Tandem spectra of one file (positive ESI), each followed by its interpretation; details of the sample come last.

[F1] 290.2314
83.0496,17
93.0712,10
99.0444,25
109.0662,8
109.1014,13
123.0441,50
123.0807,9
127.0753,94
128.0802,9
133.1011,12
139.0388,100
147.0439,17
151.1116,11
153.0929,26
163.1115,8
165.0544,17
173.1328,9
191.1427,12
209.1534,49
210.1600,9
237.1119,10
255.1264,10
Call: Fragments with one fitting formula: 83.0496 C5H7O+. Elutes at 2.2 min.

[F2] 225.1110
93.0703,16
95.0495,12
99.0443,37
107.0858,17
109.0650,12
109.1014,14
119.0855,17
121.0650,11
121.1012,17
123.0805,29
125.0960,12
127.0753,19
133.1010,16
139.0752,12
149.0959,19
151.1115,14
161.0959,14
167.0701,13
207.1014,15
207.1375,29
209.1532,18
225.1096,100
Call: Mass differences fit H2O to 207.1014, CH2O2 + H2O to 161.0959, C2H2O3 to 151.1115, C5H8O4 to 93.0703. Fragments with one fitting formula: 149.0959 C10H13O+, 133.1010 C10H13+, 127.0753 C7H11O2+, 121.1012 C9H13+, 121.0650 C8H9O+, 119.0855 C9H11+, 109.1014 C8H13+, 109.0650 C7H9O+, 107.0858 C8H11+, 99.0443 C5H7O2+, 95.0495 C6H7O+, 93.0703 C7H9+. Elutes at 2.2 min.

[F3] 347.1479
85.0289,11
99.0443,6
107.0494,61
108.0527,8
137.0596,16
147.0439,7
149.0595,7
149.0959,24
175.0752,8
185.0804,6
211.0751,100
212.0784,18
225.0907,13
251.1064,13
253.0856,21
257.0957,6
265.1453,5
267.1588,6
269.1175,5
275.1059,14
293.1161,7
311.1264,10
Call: [M+H]+ of C19H22O6; a weak lead is Oc1ccc2cc1-c1cc(ccc1O)CC(O)C(O)CC(O)C(O)C2 or something close to it. Estimated probability 0.51. Elutes at 2.2 min.
Chance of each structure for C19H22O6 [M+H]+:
Oc1ccc2cc1-c1cc(ccc1O)CC(O)C(O)CC(O)C(O)C2: 35%
Oc1ccc2cc1-c1cc(ccc1O)CC(O)C(O)C(O)CC(O)C2: 10%
not listed: 55%
Fragment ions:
293.1161 = C19H17O3+ (loss of 3 H2O)
275.1059 = C19H15O2+ (loss of H8O4)
269.1175 = C17H17O3+ (loss of C2H6O3)
257.0957 = C19H13O+ (loss of H10O5)
253.0856 = C16H13O3+ (loss of C3H10O3)
251.1064 = C17H15O2+ (loss of C2H8O4)
225.0907 = C15H13O2+
211.0751 = C14H11O2+
185.0804 = C9H13O4+
175.0752 = C11H11O2+
149.0959 = C10H13O+
149.0595 = C9H9O2+
147.0439 = C9H7O2+
137.0596 = C8H9O2+
107.0494 = C7H7O+
99.0443 = C5H7O2+
85.0289 = C4H5O2+

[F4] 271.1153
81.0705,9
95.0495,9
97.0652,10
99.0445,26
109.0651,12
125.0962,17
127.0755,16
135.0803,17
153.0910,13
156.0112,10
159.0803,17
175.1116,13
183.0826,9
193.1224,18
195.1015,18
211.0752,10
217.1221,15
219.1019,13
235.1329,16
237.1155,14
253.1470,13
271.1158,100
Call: Fragments with one fitting formula: 135.0803 C9H11O+, 127.0755 C7H11O2+, 109.0651 C7H9O+, 99.0445 C5H7O2+, 97.0652 C6H9O+, 95.0495 C6H7O+, 81.0705 C6H9+. Elutes at 2.3 min.

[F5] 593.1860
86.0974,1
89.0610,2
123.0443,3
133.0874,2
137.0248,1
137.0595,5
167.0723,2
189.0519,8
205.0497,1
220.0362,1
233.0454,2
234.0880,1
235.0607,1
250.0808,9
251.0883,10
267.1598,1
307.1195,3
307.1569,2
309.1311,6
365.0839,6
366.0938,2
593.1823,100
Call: Ion formula probably C26H34NaO14+. A better scan would help confirm this. Estimated probability 0.69. Elutes at 2.3 min.
Fragment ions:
593.1823 = C26H34NaO14+ precursor
365.0839 = C15H18NaO9+
309.1311 = C14H22NaO6+
267.1598 = C15H23O4+
251.0883 = C11H16NaO5+
250.0808 = C11H15NaO5+•
235.0607 = C12H11O5+
233.0454 = C12H9O5+
220.0362 = C11H8O5+•
205.0497 = C11H9O4+
189.0519 = C9H10NaO3+
137.0595 = C8H9O2+
123.0443 = C7H7O2+

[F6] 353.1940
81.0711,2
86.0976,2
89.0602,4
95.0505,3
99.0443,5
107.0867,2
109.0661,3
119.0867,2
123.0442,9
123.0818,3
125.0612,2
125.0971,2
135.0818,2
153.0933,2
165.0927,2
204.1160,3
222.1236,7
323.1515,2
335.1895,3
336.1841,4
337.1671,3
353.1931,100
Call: Fragments with one fitting formula: 123.0442 C7H7O2+, 99.0443 C5H7O2+, 89.0602 C4H9O2+. Elutes at 2.3 min.

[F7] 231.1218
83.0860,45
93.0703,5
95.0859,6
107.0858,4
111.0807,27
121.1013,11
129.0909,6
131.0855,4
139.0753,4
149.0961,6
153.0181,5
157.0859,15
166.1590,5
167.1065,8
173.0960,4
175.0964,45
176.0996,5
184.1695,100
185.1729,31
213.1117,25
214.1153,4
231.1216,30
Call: Ion C11H19O5+, likely [M+H]+ of C11H18O5; structure open. Estimated probability 0.81. Elutes at 2.3 min.
Chance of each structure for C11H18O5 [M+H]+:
8-(oxiran-2-ylmethoxy)-8-oxooctanoic acid, O=C(O)CCCCCCC(=O)OCC1CO1: 23%
not listed: 77%
Fragment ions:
231.1216 = C11H19O5+ precursor
213.1117 = C11H17O4+ (loss of H2O)
175.0964 = C8H15O4+ (loss of C3H4O)
167.1065 = C10H15O2+ (loss of CH2O2 + H2O)
157.0859 = C8H13O3+ (loss of C3H6O2)
149.0961 = C10H13O+ (loss of CH6O4)
131.0855 = C10H11+
129.0909 = C7H13O2+
121.1013 = C9H13+
111.0807 = C7H11O+
95.0859 = C7H11+
93.0703 = C7H9+
83.0860 = C6H11+

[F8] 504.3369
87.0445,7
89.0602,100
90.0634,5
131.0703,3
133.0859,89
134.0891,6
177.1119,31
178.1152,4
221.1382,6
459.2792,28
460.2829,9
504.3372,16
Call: Tentatively CCOCCOCCOCCOCCOCCOCCOCCOCCOCCOCCO (C22H46O11, [M+NH4]+). Class: Organooxygen compounds. Estimated probability 0.64. Elutes at 2.3 min.
Chance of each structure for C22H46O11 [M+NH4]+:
CCOCCOCCOCCOCCOCCOCCOCCOCCOCCOCCO: 64%
OCCOCCOCCOCCOCCCCOCCOCCOCCOCCOCCO: 3%
not listed: 33%
Fragment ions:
504.3372 = C22H50NO11+ precursor
459.2792 = C20H43O11+ (loss of C2H7N)
221.1382 = C10H21O5+
177.1119 = C8H17O4+
133.0859 = C6H13O3+
89.0602 = C4H9O2+
87.0445 = C4H7O2+

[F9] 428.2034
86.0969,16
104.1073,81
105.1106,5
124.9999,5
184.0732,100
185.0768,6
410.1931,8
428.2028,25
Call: Likely the lipid LPC 9:1;O2 (C17H34NO9P, [M+H]+). Estimated probability 0.77. Elutes at 2.3 min.
Fragment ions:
428.2028 = C17H35NO9P+ precursor
410.1931 = C17H33NO8P+ (loss of H2O)
184.0732 = C5H15NO4P+
124.9999 = C2H6O4P+
104.1073 = C5H14NO+
86.0969 = C5H12N+

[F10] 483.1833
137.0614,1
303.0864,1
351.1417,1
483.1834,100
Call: Composition C21H32NaO11+; not identified further. A better scan would help confirm this. Elutes at 2.2 min.

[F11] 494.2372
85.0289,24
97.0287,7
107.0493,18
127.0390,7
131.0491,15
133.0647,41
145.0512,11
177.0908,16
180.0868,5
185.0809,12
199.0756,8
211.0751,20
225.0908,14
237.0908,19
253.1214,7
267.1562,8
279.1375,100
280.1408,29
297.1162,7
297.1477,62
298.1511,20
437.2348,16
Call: Ion C25H36NO9+, likely [M+NH4]+ of C25H32O9; structure open. Estimated probability 0.96. Elutes at 2.3 min.
Fragment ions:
297.1477 = C19H21O3+
253.1214 = C17H17O2+
237.0908 = C16H13O2+
225.0908 = C15H13O2+
211.0751 = C14H11O2+
199.0756 = C13H11O2+
185.0809 = C9H13O4+
180.0868 = C6H14NO5+
177.0908 = C11H13O2+
133.0647 = C9H9O+
131.0491 = C9H7O+
127.0390 = C6H7O3+
107.0493 = C7H7O+
97.0287 = C5H5O2+
85.0289 = C4H5O2+

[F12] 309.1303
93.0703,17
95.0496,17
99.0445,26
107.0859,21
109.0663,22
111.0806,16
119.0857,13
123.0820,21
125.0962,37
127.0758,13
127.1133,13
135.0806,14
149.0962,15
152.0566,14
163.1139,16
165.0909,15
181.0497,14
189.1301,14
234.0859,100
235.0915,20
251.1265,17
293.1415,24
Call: Fragments with one fitting formula: 149.0962 C10H13O+, 135.0806 C9H11O+, 127.0758 C7H11O2+, 119.0857 C9H11+, 111.0806 C7H11O+, 107.0859 C8H11+, 99.0445 C5H7O2+, 95.0496 C6H7O+, 93.0703 C7H9+. Elutes at 2.3 min.

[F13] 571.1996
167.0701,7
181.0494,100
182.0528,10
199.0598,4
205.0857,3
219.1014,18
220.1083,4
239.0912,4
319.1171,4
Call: Ion C26H35O14+, likely [M+H]+ of C26H34O14; structure open. Estimated probability 0.88. Elutes at 2.3 min.
Fragment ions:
219.1014 = C13H15O3+
199.0598 = C9H11O5+
181.0494 = C9H9O4+
167.0701 = C9H11O3+

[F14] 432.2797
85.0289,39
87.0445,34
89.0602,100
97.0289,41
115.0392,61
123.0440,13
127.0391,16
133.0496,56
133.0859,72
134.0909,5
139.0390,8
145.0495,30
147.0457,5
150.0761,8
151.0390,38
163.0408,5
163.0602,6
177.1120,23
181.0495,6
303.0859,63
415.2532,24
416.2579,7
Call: Tentatively Nonaethylene glycol, OCCOCCOCCOCCOCCOCCOCCOCCOCCO (C18H38O10, [M+NH4]+). Class: Organooxygen compounds. Estimated probability 0.69. Elutes at 2.2 min.
Chance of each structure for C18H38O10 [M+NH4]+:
Nonaethylene glycol, OCCOCCOCCOCCOCCOCCOCCOCCOCCO: 69%
not listed: 31%
Fragment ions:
415.2532 = C18H39O10+ (loss of NH3)
181.0495 = C9H9O4+
177.1120 = C8H17O4+
163.0602 = C6H11O5+
151.0390 = C8H7O3+
150.0761 = C5H12NO4+
145.0495 = C6H9O4+
139.0390 = C7H7O3+
133.0859 = C6H13O3+
133.0496 = C5H9O4+
127.0391 = C6H7O3+
123.0440 = C7H7O2+
115.0392 = C5H7O3+
97.0289 = C5H5O2+
89.0602 = C4H9O2+
87.0445 = C4H7O2+
85.0289 = C4H5O2+

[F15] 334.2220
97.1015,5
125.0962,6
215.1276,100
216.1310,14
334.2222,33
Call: Tentative formulas, best first: C16H32NO6+ (score 0.82, explains 87%). Under C16H32NO6+: fragment formulas: 215.1276 C11H19O4+, 97.1015 C7H13+. Elutes at 2.3 min.

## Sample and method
Source given for the study: environmental samples
Acquired on: Q Exactive
Preparation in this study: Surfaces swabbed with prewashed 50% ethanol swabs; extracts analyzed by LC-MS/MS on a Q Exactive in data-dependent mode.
Run details: extract: 50% ethanol swab; setting: roommates apartment; material: surface swab
Dataset: MS Human Habitat Group 4
